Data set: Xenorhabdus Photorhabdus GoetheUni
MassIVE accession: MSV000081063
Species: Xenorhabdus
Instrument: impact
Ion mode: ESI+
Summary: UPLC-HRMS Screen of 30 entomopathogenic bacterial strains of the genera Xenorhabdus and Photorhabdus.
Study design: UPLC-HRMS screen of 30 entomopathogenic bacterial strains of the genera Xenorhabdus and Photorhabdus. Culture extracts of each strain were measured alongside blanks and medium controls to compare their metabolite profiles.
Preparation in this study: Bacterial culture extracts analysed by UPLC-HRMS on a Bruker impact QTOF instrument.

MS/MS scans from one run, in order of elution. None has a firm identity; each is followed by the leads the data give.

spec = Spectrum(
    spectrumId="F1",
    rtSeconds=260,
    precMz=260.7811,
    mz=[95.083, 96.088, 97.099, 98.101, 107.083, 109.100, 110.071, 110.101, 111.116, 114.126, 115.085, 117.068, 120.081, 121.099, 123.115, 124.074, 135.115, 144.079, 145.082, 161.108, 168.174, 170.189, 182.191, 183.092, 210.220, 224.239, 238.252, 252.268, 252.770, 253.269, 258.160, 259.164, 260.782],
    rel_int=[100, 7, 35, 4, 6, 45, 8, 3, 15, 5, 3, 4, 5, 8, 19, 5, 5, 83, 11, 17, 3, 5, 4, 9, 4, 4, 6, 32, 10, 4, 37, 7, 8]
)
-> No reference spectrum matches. No confident formula.

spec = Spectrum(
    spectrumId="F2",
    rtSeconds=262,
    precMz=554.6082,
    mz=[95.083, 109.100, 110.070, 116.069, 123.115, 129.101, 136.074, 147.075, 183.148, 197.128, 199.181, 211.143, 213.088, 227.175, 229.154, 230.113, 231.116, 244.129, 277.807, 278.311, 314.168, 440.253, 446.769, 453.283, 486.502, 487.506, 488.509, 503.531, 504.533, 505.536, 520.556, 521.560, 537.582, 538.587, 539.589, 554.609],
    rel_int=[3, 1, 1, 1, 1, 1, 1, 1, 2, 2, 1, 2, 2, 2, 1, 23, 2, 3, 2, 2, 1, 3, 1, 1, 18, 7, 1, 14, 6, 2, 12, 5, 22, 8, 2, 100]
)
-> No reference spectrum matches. No confident formula. Precursor loses NH3 to 537.582. Fragments with one fitting formula: 116.069 C5H10NO2+.

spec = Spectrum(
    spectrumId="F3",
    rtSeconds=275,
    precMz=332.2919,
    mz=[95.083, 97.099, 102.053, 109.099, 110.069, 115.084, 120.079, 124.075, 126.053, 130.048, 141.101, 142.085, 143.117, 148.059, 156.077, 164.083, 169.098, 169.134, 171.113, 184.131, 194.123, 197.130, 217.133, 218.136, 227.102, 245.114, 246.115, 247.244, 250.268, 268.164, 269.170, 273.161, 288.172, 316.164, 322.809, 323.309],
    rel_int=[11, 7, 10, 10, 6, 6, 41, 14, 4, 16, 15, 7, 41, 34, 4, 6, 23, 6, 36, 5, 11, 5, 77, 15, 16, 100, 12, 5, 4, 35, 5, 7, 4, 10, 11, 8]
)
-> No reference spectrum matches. No confident formula. Fragments with one fitting formula: 115.084 C5H11N2O+, 102.053 C4H8NO2+, 97.099 C7H13+.
